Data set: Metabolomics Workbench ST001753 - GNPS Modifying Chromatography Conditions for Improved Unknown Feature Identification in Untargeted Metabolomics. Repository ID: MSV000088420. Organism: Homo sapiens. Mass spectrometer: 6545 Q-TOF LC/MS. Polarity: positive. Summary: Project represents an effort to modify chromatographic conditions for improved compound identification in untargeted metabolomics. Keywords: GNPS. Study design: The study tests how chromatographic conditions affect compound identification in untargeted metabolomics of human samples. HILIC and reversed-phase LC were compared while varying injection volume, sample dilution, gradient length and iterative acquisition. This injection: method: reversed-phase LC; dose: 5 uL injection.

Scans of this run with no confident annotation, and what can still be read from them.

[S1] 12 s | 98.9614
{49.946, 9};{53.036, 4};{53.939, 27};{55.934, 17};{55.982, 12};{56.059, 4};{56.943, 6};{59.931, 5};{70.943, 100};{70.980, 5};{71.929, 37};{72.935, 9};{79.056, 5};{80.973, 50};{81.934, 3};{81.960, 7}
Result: Likely inorganic or metal-containing ion.

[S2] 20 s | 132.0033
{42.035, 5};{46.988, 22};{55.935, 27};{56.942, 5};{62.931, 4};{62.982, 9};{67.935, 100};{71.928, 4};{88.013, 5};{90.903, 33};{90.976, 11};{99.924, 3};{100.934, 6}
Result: Likely inorganic or metal-containing ion.

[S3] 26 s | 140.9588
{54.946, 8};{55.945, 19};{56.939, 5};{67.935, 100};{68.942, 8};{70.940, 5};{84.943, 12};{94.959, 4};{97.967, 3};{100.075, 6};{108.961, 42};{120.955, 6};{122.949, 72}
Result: Likely inorganic or metal-containing ion.

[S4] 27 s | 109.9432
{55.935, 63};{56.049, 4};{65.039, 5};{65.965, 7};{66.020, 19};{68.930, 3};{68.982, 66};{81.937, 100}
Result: Likely inorganic or metal-containing ion.

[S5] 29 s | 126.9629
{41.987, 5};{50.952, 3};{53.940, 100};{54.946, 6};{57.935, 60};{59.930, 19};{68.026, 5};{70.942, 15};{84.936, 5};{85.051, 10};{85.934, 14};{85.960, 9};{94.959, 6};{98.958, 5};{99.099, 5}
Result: Likely inorganic or metal-containing ion.

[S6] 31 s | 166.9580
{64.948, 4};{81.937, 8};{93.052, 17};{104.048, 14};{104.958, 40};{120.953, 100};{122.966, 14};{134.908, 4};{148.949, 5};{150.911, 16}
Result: Likely inorganic or metal-containing ion.

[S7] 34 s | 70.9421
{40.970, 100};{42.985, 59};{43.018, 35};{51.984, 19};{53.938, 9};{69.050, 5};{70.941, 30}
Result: Likely inorganic or metal-containing ion.

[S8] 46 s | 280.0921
{61.084, 11};{86.095, 16};{87.097, 4};{104.106, 50} C5H14NO+ choline;{107.084, 3};{118.085, 5} C5H12NO2+;{120.002, 4};{146.080, 6} C6H12NO3+;{146.977, 8};{162.112, 25} C7H16NO3+;{163.114, 69};{167.044, 3};{177.057, 6};{178.062, 4};{179.011, 7};{221.018, 100} C5H11NaO6P+ (loss of C3H9N);{222.013, 4}
Result: Likely Glycero-3-phosphocholine, C[N+](C)(C)CCOP(=O)([O-])OCC(O)CO (C8H20NO6P, [M+Na]+). Likely class: Glycerophospholipids.
Candidates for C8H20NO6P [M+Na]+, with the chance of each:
  Glycero-3-phosphocholine, C[N+](C)(C)CCOP(=O)([O-])OCC(O)CO: 0.89
  not listed: 0.11

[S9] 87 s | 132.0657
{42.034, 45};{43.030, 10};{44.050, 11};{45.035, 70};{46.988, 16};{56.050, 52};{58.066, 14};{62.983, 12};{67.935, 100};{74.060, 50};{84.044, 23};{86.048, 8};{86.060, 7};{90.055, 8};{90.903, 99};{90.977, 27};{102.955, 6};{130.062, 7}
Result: Ion formula C5H10NO3+; adduct and structure open. This scan alone may not settle the call.

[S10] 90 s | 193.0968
{58.065, 11} C3H8N+;{80.050, 100} C5H6N+;{84.043, 6};{104.955, 9};{109.065, 5} C7H9O+ (loss of C3H4N2O);{112.921, 5};{116.991, 5};{118.065, 13} C8H8N+ (loss of C2H5NO2);{121.079, 10};{124.024, 10};{134.059, 39} C8H8NO+ (loss of C2H5NO);{137.046, 8};{148.073, 5};{149.068, 20};{174.964, 9};{174.994, 10};{175.082, 8};{193.097, 99} C10H13N2O2+ (precursor)
Result: Tentative composition C10H13N2O2+. This spectrum alone may not be enough to confirm it.
Candidates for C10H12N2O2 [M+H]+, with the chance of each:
  3-Hydroxycotinine, CN1C(=O)C(O)CC1c1cccnc1: 0.30
  not listed: 0.70

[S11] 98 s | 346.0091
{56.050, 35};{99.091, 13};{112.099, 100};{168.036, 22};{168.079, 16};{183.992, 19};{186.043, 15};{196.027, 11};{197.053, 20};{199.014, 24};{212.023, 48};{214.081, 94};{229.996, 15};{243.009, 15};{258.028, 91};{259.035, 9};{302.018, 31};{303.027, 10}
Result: Neutral losses: CO2 to 302.018. Fragments with one fitting formula: 99.091 C5H11N2+, 56.050 C3H6N+.

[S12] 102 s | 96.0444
{52.030, 23};{65.965, 3};{78.042, 28};{79.041, 100} C5H5N+•;{96.045, 7} C5H6NO+ (precursor)
Result: Tentatively Pyridine-N-oxide, [O-][n+]1ccccc1 (C5H5NO, [M+H]+).
Candidates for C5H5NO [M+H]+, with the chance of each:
  Pyridine-N-oxide, [O-][n+]1ccccc1: 0.66
  O=NC1=CCC=C1 (in silico): 0.04
  not listed: 0.30

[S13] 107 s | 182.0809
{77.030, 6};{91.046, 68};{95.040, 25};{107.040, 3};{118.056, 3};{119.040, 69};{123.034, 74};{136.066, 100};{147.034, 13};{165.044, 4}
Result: Ion formula C9H12NO3+; adduct and structure open. Much of the strong signal is not assigned to this ion.

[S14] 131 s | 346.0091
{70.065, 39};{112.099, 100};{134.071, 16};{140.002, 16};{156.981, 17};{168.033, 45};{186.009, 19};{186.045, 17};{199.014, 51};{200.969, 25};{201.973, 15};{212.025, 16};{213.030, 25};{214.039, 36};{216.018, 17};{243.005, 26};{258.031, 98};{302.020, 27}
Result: Fragments with one fitting formula: 134.071 C7H8N3+, 70.065 C4H8N+. Possible markers: 70.065 (proline immonium).

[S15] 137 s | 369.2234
{70.065, 10} C4H8N+;{85.085, 9};{112.086, 63} C5H10N3+;{147.114, 11};{157.107, 28} C6H13N4O+;{161.131, 10} C12H17+;{195.113, 9} C10H15N2O2+;{213.124, 34} C10H17N2O3+;{238.164, 10};{248.168, 11};{254.162, 26} C13H22N2O3+•;{266.886, 8};{285.257, 10};{310.175, 10} C15H24N3O4+ (loss of CH5N3);{333.195, 14};{352.198, 35} C16H26N5O4+ (loss of NH3);{353.197, 8};{369.222, 100} C16H29N6O4+ (precursor)
Result: Tentative composition C16H29N6O4+.
Candidates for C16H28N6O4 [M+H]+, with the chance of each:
  H-arg-pro-pro-oh sulfate salt, NC(N)=NCCCC(N)C(=O)N1CCCC1C(=O)N1CCCC1C(=O)O: 0.31
  Pro-Arg-Pro, N=C(N)NCCCC(NC(=O)C1CCCN1)C(=O)N1CCCC1C(=O)O: 0.06
  CC=C(NC(=O)C(CCCNC(=N)N)NC(=O)C1CCCN1)C(=O)OC (in silico): 0.05
  not listed: 0.58

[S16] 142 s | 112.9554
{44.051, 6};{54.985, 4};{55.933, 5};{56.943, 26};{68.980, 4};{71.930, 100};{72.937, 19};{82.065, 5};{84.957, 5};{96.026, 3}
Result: Likely inorganic or metal-containing ion.

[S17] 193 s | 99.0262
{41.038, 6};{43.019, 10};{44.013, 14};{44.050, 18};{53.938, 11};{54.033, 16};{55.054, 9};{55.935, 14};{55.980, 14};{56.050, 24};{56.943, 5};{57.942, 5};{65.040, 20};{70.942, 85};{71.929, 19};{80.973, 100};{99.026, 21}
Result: Tentative composition C5H7S+. May be an in-source fragment. Much of the strong signal is not assigned to this ion.

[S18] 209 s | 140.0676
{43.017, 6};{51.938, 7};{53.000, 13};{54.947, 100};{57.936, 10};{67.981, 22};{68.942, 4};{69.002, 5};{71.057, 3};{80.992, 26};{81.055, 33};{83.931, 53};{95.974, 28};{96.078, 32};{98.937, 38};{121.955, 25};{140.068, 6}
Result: Likely inorganic or metal-containing ion. This scan alone may not settle the call.

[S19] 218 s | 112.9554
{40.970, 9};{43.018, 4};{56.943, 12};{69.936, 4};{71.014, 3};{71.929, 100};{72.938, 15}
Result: Likely inorganic or metal-containing ion.

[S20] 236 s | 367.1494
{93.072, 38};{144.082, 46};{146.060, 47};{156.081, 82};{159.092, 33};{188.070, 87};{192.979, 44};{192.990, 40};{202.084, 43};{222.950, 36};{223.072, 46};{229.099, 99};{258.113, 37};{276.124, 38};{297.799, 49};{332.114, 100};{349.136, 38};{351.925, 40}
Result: Tentative composition C17H23N2O7+. This spectrum alone may not be enough to confirm it.

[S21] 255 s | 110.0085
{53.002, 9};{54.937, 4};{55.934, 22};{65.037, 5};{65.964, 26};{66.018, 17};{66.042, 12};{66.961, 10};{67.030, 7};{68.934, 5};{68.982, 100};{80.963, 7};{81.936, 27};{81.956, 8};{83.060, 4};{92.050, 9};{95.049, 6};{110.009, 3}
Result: Likely inorganic or metal-containing ion.

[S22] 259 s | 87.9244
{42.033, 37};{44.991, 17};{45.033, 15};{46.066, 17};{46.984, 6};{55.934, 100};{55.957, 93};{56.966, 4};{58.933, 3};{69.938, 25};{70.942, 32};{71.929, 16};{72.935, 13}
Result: Likely inorganic or metal-containing ion.

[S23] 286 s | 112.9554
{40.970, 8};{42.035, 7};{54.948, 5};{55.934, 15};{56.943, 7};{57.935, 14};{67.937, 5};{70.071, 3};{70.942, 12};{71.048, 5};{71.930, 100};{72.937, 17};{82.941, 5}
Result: Likely inorganic or metal-containing ion.

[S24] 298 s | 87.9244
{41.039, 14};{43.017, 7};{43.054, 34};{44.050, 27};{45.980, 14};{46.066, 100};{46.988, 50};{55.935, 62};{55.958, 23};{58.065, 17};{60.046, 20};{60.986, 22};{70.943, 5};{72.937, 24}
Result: Likely inorganic or metal-containing ion. This scan alone may not settle the call.

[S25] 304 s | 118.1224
{44.050, 23} C2H6N+ (loss of C4H10O);{45.034, 8} C2H5O+ (loss of C4H11N);{58.066, 77} C3H8N+ (loss of C3H8O);{59.073, 100};{72.081, 10} C4H10N+ (loss of C2H6O);{72.935, 8};{74.096, 5} C4H12N+ (loss of C2H4O);{100.111, 10} C6H14N+ (loss of H2O);{118.121, 4}
Result: [M+H]+ of C6H15NO; a weak lead is N,N-Diethylethanolamine, CCN(CC)CCO or something close to it.
Candidates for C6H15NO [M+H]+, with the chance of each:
  N,N-Diethylethanolamine, CCN(CC)CCO: 0.40
  not listed: 0.60
